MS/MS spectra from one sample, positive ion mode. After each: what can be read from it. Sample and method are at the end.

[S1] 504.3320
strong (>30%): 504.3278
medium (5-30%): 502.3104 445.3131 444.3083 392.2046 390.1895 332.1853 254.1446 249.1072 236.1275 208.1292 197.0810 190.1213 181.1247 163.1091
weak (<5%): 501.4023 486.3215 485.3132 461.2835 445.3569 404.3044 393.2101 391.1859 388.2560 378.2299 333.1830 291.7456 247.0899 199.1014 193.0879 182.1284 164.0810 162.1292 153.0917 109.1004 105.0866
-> Ion formula probably C27H47NNaO6+. Estimated probability 0.74. Retention 11.9 min.
Annotated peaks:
153.0917 C9H13O2+
162.1292 C11H16N+
163.1091 C9H16NaO+
197.0810 C10H13O4+
208.1292 C10H19NNaO2+
249.1072 C12H18NaO4+
332.1853 C17H27NNaO4+
378.2299 C21H32NO5+
390.1895 C19H29NNaO6+
392.2046 C19H31NNaO6+
404.3044 C21H42NO6+
444.3083 C25H43NNaO4+ (loss of C2H4O2)
461.2835 C25H42NaO6+ (loss of C2H5N)
486.3215 C27H45NNaO5+ (loss of H2O)
504.3278 C27H47NNaO6+ (precursor)

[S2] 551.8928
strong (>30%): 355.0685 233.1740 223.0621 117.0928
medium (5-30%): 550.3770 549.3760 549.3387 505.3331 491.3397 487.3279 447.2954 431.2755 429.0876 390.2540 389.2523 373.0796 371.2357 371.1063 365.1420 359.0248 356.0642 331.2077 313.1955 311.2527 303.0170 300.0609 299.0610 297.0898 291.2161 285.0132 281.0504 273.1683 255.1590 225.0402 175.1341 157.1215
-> Likely siloxane background ion. Estimated probability 0.95. Retention 12.0 min.

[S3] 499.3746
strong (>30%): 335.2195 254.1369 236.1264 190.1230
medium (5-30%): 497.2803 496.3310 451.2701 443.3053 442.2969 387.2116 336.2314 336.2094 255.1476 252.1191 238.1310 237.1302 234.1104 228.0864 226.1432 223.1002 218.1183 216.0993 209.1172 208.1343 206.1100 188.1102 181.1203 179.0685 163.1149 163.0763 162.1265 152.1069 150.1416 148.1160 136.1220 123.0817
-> Ion formula probably C27H51N2O6+. Another ion of the same compound would help confirm this. Estimated probability 0.69. Retention 12.0 min.
Annotated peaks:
123.0817 C8H11O+
152.1069 C9H14NO+
162.1265 C11H16N+
163.0763 C10H11O2+
179.0685 C10H11O3+
190.1230 C12H16NO+
208.1343 C12H18NO2+
209.1172 C12H17O3+
218.1183 C13H16NO2+
226.1432 C12H20NO3+
228.0864 C10H14NO5+
236.1264 C13H18NO3+
254.1369 C13H20NO4+
255.1476 C16H19N2O+
335.2195 C15H31N2O6+

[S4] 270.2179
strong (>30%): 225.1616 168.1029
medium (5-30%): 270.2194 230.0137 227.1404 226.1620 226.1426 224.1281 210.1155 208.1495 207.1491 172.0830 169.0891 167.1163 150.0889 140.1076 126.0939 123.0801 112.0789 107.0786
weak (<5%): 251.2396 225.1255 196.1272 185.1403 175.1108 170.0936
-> Ion formula probably C14H28N3O2+. Estimated probability 0.86. Retention 12.2 min.
Annotated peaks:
123.0801 C8H11O+
140.1076 C8H14NO+
167.1163 C9H15N2O+
168.1029 C9H14NO2+
207.1491 C12H19N2O+ (loss of C2H9NO)
225.1616 C12H21N2O2+ (loss of C2H7N)
270.2194 C14H28N3O2+ (precursor)

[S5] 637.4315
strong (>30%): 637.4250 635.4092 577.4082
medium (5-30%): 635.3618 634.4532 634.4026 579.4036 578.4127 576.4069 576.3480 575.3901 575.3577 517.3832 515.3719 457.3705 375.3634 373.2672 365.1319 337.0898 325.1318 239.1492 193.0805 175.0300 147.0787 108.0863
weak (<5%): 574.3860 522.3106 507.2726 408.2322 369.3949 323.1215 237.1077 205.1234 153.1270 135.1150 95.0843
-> Losses from the precursor: C2H4O2 to 577.4082, C6H12O6 to 457.3705. Retention 12.2 min.

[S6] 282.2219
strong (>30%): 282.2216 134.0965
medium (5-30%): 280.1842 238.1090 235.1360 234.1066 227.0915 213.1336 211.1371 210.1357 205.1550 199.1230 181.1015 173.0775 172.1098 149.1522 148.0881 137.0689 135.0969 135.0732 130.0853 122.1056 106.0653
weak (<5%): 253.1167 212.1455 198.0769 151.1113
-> Likely DBDPA, CC(C)(C)c1ccc(Nc2ccc(C(C)(C)C)cc2)cc1 or a close isomer (C20H27N, [M+H]+). Likely class: Benzene and substituted derivatives. Estimated probability 0.75. Retention 12.3 min.
Structure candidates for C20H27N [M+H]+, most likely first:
DBDPA, CC(C)(C)c1ccc(Nc2ccc(C(C)(C)C)cc2)cc1: 43%
none of these: 57%
Annotated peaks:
106.0653 C7H8N+
134.0965 C9H12N+
181.1015 C14H13+
212.1455 C15H18N+ (loss of C5H10)
282.2216 C20H28N+ (precursor)

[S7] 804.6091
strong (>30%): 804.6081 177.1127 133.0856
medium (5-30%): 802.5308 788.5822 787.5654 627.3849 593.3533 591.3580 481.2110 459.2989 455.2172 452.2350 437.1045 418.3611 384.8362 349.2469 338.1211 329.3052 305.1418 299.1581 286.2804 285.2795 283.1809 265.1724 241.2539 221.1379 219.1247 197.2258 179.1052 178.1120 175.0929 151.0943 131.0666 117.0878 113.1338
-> Likely formula C40H82O14 ([M+NH4]+, ion C40H86NO14+). This scan alone may not settle the call. Estimated probability 0.73. Retention 12.5 min.
Structure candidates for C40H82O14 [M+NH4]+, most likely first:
CCCCCCCCCCCCCCOCCOCCOCCOCCOCCOCCOCCOCCOCCOCCOCCOCCOCCO: 18%
none of these: 82%
Annotated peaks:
113.1338 C8H17+
133.0856 C6H13O3+
177.1127 C8H17O4+
179.1052 C11H15O2+
197.2258 C14H29+
221.1379 C10H21O5+
241.2539 C16H33O+
285.2795 C18H37O2+
329.3052 C20H41O3+
591.3580 C26H55O14+
788.5822 C39H82NO14+ (loss of CH4)
804.6081 C40H86NO14+ (precursor)

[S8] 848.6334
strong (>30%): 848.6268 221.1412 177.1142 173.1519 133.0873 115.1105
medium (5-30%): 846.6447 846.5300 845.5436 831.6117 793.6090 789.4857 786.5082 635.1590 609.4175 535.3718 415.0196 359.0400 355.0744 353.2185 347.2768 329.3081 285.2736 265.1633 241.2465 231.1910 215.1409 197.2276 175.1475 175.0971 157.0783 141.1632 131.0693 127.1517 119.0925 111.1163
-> Losses from the precursor: NH3 to 831.6117. By mass alone: 141.1632 C10H21+, 111.1163 C8H15+. Retention 12.5 min.

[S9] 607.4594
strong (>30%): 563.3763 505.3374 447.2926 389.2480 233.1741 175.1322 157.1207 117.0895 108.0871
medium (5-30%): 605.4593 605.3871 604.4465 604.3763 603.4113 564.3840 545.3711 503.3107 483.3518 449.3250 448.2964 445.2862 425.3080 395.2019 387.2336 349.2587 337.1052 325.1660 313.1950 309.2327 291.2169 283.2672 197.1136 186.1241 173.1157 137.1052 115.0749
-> Likely siloxane background ion. This scan alone may not settle the call. Estimated probability 0.92. Retention 12.5 min.

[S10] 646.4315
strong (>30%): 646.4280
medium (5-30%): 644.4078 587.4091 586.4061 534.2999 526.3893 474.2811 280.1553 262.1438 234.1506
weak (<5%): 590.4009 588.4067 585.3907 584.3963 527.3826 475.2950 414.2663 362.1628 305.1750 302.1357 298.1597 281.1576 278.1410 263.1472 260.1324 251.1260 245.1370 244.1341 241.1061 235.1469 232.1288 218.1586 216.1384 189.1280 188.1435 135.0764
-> Ion formula probably C35H61NNaO8+. Estimated probability 0.69. Retention 12.6 min.
Annotated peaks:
135.0764 C7H12NaO+
188.1435 C13H18N+
189.1280 C13H17O+
232.1288 C12H19NNaO2+
234.1506 C14H20NO2+
244.1341 C15H18NO2+
278.1410 C15H20NO4+
281.1576 C12H25O7+
414.2663 C23H37NNaO4+
474.2811 C25H41NNaO6+
534.2999 C27H45NNaO8+
586.4061 C33H57NNaO6+ (loss of C2H4O2)
646.4280 C35H61NNaO8+ (precursor)

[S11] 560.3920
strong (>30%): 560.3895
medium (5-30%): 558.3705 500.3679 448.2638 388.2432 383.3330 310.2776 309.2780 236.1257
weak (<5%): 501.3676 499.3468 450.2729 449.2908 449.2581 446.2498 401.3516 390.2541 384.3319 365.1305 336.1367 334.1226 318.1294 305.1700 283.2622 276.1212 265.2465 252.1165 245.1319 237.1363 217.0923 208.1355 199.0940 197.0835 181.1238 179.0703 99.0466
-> Likely formula C31H55NO6 ([M+Na]+, ion C31H55NNaO6+). This scan alone may not settle the call. Estimated probability 0.72. Retention 12.6 min.
Annotated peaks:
179.0703 C10H11O3+
181.1238 C11H17O2+
199.0940 C8H16NaO4+
208.1355 C12H18NO2+
283.2622 C18H35O2+
305.1700 C16H26NaO4+
310.2776 C19H36NO2+
318.1294 C15H21NNaO5+
334.1226 C15H21NNaO6+
388.2432 C21H35NNaO4+
446.2498 C23H37NNaO6+
448.2638 C23H39NNaO6+
500.3679 C29H51NNaO4+ (loss of C2H4O2)
560.3895 C31H55NNaO6+ (precursor)

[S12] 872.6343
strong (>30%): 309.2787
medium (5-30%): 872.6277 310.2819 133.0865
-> Likely formula C44H86O15 ([M+NH4]+, ion C44H90NO15+). Estimated probability 0.81. Retention 12.6 min.
Structure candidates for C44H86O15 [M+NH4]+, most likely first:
CCCCCCCCC=CCCCCCCCC(=O)OCCOCCOCCOCCOCCOCCOCCOCCOCCOCCOCCOCCOCCO (in silico): 20%
none of these: 80%
Annotated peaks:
133.0865 C6H13O3+
309.2787 C20H37O2+
872.6277 C44H90NO15+ (precursor)

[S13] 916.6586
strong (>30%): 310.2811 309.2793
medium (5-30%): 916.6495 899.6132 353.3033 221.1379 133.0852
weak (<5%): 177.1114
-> [M+NH4]+ of C46H90O16; a weak lead is CCCCCCCCC=CCCCCCCCC(=O)OCCOCCOCCOCCOCCOCCOCCOCCOCCOCCOCCOCCOCCOCCO or something close to it. Estimated probability 0.62. Retention 12.6 min.
Annotated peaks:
133.0852 C6H13O3+
177.1114 C8H17O4+
221.1379 C10H21O5+
309.2793 C20H37O2+
353.3033 C22H41O3+
916.6495 C46H94NO16+ (precursor)

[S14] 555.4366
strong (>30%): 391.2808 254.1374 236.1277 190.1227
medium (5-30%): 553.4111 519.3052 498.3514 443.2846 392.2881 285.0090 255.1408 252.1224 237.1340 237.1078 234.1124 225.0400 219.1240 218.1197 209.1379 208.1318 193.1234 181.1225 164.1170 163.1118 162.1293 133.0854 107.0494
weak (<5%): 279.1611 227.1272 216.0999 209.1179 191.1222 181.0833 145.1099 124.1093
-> Ion formula probably C31H59N2O6+. Another ion of the same compound would help confirm this. Estimated probability 0.70. Retention 12.7 min.
Annotated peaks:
107.0494 C7H7O+
162.1293 C11H16N+
163.1118 C11H15O+
181.0833 C5H13N2O5+
181.1225 C11H17O2+
190.1227 C12H16NO+
193.1234 C12H17O2+
208.1318 C12H18NO2+
209.1179 C12H17O3+
218.1197 C13H16NO2+
225.0400 C10H9O6+
227.1272 C12H19O4+
234.1124 C13H16NO3+
236.1277 C13H18NO3+
237.1078 C8H17N2O6+
252.1224 C13H18NO4+
254.1374 C13H20NO4+
279.1611 C16H23O4+
391.2808 C19H39N2O6+

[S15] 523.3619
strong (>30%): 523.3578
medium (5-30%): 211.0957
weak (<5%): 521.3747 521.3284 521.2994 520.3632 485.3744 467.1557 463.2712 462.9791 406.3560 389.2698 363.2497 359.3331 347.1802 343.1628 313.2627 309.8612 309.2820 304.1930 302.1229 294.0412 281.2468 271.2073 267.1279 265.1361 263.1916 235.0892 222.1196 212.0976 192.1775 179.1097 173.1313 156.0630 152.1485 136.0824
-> The ion is C28H52NaO7+. Another ion of the same compound would help confirm this. Retention 12.7 min.

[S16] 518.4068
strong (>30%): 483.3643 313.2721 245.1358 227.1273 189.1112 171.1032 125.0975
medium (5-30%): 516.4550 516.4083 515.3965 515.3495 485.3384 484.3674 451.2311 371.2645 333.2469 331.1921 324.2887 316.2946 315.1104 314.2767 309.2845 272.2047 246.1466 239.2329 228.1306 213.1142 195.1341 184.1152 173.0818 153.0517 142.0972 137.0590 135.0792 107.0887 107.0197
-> Ion formula probably C28H56NO7+. Retention 12.8 min.
Annotated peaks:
125.0975 C8H13O+
135.0792 C9H11O+
137.0590 C8H9O2+
171.1032 C9H15O3+
173.0818 C8H13O4+
189.1112 C9H17O4+
227.1273 C12H19O4+
245.1358 C12H21O5+
313.2721 C19H37O3+
324.2887 C20H38NO2+
483.3643 C28H51O6+ (loss of H2O + NH3)

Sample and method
Study organism: Colostethus panamansis
Mass spectrometer: maXis
Study design: Bacterial isolates cultured from the skin of Panamanian rocket frogs were extracted and profiled by LC-MS/MS to map metabolites onto a 3D frog model. Isolates come from dorsal and ventral body regions of four frogs. Controls include an R2A medium blank and pure compounds.
Extract: ethyl acetate
Setting: ventral skin
Medium: R2A broth
Dataset: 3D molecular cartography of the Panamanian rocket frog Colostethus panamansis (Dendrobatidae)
